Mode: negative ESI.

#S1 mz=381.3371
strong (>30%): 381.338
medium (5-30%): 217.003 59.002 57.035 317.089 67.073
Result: Ion formula probably C24H45O3-. This scan alone may not settle the call. The spectrum may be mixed. Elutes at 304 s. Collision energy 30.

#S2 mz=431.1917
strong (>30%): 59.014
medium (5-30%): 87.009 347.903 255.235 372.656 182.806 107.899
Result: Ion formula probably C20H31O10-. Confidence 0.70. The spectrum may be mixed. Elutes at 304 s. Collision energy 30.
Peak assignments: 59.014 C2H3O2- | 87.009 C3H3O3-

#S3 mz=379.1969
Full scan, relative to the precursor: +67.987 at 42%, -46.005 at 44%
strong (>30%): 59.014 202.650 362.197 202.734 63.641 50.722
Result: Ion formula probably C17H31O9-. This scan alone may not settle the call. Some main peaks are unassigned, so the spectrum may be mixed. Elutes at 305 s. Collision energy 30.

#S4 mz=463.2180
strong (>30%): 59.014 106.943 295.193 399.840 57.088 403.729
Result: Ion formula probably C21H35O11-. This scan alone may not settle the call. Some main peaks are unassigned, so the spectrum may be mixed. The spectrum may be mixed. Elutes at 305 s. Collision energy 30.

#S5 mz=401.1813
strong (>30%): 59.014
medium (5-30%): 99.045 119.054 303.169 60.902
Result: Ion formula probably C19H29O9-. Confidence 0.87. The spectrum may be mixed. Elutes at 305 s. Collision energy 30.
Peak assignments: 59.014 C2H3O2- | 99.045 C5H7O2-

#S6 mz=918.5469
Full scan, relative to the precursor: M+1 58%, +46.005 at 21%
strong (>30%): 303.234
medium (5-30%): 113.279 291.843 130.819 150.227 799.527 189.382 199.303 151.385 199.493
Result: Ion formula probably C50H81NO12P-. This scan alone may not settle the call. Some main peaks are unassigned, so the spectrum may be mixed. Elutes at 305 s. Collision energy 30.

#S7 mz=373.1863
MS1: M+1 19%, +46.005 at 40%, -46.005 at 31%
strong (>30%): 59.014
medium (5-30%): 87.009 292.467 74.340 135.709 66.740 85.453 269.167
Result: Composition C18H29O8-; not identified further. Confidence 0.91. Elutes at 305 s. Collision energy 30.
Peak assignments: 59.014 C2H3O2- | 87.009 C3H3O3-

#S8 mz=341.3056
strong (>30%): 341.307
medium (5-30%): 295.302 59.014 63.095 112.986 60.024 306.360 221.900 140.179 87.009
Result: Composition C21H41O3-; not identified further. The spectrum may be mixed. Elutes at 305 s. Collision energy 30.

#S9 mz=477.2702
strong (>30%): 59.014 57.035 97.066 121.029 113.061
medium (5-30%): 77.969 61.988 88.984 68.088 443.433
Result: Formula candidates: C23H41O10- (57% of fragment height); C24H37N4O6- (66% of fragment height). Under C23H41O10-: assigned ions: 121.029 C7H5O2-, 113.061 C6H9O2-, 97.066 C6H9O-, 59.014 C2H3O2-, 57.035 C3H5O-. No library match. The spectrum may be mixed. Elutes at 305 s. Collision energy 30.

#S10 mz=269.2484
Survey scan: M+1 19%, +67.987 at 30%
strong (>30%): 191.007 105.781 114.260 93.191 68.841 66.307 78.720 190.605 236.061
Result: Ion formula probably C17H33O2-. This scan alone may not settle the call. Some main peaks are unassigned, so the spectrum may be mixed. Elutes at 305 s. Collision energy 30.

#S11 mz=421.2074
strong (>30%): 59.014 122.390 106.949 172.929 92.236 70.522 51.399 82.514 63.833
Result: Ion formula probably C19H33O10-. Some main peaks are unassigned, so the spectrum may be mixed. The spectrum may be mixed. Elutes at 306 s. Collision energy 30.

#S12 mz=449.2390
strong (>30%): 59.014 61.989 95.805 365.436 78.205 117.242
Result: Composition C21H37O10-; not identified further. Another ion of the same compound would help confirm this. Some main peaks are unassigned, so the spectrum may be mixed. The spectrum may be mixed. Elutes at 306 s. Collision energy 30.

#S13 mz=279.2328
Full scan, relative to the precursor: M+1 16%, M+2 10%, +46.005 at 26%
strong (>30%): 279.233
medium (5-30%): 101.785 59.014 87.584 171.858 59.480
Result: Ion formula probably C18H31O2-. This scan alone may not settle the call. Elutes at 307 s. Collision energy 30.

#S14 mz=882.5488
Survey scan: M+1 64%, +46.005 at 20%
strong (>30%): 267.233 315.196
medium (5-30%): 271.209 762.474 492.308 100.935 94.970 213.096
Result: Tentatively CCCCCCC=CCCCCCCCCCC(=O)OCC(COP(=O)([O-])OCC[N+](C)(C)C)OC(=O)CCCC=CCC1C=CC(=O)C1C=CC(O)CCCCC or a related isomer (C46H80NO10P, [M+HCOO]-). This scan alone may not settle the call. Confidence 0.51. Elutes at 307 s. Collision energy 30.
Peak assignments: 267.233 C17H31O2- | 315.196 C20H27O3- | 492.308 C24H47NO7P-

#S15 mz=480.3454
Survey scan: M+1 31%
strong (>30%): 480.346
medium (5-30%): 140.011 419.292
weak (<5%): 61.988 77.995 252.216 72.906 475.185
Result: Ion formula probably C24H51NO6P-. Confidence 0.89. Elutes at 307 s. Collision energy 30.
Peak assignments: 140.011 C2H7NO4P- | 419.292 C22H44O5P- (loss of C2H7NO) | 480.346 C24H51NO6P- precursor

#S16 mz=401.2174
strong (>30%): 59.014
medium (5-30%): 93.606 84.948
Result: Composition C20H33O8-; not identified further. This scan alone may not settle the call. Confidence 0.98. The spectrum may be mixed. Elutes at 307 s. Collision energy 30.
Peak assignments: 59.014 C2H3O2-

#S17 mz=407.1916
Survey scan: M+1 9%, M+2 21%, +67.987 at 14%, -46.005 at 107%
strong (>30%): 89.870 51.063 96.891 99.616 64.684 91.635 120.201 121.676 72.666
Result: Ion formula probably C18H31O10-. This scan alone may not settle the call. Some main peaks are unassigned, so the spectrum may be mixed. Elutes at 307 s. Collision energy 30.

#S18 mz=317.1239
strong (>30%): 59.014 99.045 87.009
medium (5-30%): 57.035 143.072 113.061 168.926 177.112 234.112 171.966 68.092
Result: Ion formula probably C14H21O8-. Confidence 0.57. The spectrum may be mixed. Elutes at 307 s. Collision energy 30.
Peak assignments: 57.035 C3H5O- | 59.014 C2H3O2- | 87.009 C3H3O3- | 99.045 C5H7O2- | 113.061 C6H9O2- | 143.072 C7H11O3- | 177.112 C8H17O4-

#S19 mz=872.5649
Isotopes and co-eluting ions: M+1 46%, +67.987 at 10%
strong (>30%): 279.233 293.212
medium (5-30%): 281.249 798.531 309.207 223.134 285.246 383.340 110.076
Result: Ion formula probably C46H83NO12P-. Class: Glycerophospholipids. Confidence 0.63. Elutes at 307 s. Collision energy 30.
Peak assignments: 223.134 C13H19O3- | 279.233 C18H31O2- | 281.249 C18H33O2- | 293.212 C18H29O3- | 309.207 C18H29O4-

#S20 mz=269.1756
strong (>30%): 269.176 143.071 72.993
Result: Ion formula probably C15H25O4-. This scan alone may not settle the call. Confidence 0.89. The spectrum may be mixed. Elutes at 308 s. Collision energy 30.
Peak assignments: 72.993 C2HO3- | 143.071 C7H11O3- | 269.176 C15H25O4- precursor

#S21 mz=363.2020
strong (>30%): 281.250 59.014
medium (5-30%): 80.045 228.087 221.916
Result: Composition C17H31O8-; not identified further. This scan alone may not settle the call. Some main peaks are unassigned, so the spectrum may be mixed. The spectrum may be mixed. Elutes at 308 s. Collision energy 30.

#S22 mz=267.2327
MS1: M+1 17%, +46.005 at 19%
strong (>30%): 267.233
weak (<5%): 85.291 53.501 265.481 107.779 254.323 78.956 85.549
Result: Composition C17H31O2-; not identified further. This scan alone may not settle the call. Elutes at 308 s. Collision energy 30.

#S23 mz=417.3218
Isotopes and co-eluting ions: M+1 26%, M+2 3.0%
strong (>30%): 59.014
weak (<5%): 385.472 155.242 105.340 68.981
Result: Composition C23H45O6-; not identified further. Confidence 0.90. Elutes at 308 s. Collision energy 30.
Peak assignments: 59.014 C2H3O2-

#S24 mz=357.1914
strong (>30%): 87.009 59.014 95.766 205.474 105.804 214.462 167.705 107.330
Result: Composition C18H29O7-; not identified further. The spectrum may be mixed. Elutes at 308 s. Collision energy 30.

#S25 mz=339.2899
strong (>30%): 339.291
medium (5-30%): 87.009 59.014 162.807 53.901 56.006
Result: Ion formula probably C21H39O3-. This scan alone may not settle the call. The spectrum may be mixed. Elutes at 309 s. Collision energy 30.

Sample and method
Organism or sample type: Caenorhabditis elegans
Mass spectrometer: Thermo Orbitrap ID-X Tribrid
Preparation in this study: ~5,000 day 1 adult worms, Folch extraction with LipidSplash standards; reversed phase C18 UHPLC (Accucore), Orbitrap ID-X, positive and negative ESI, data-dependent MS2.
Material: whole worms (day 1 adults)
Medium: NGM plates with OP50, 51 mM NaCl
Time: day 1 adult
Method: negative mode lipidomics, C18
Genotype: wild type
Data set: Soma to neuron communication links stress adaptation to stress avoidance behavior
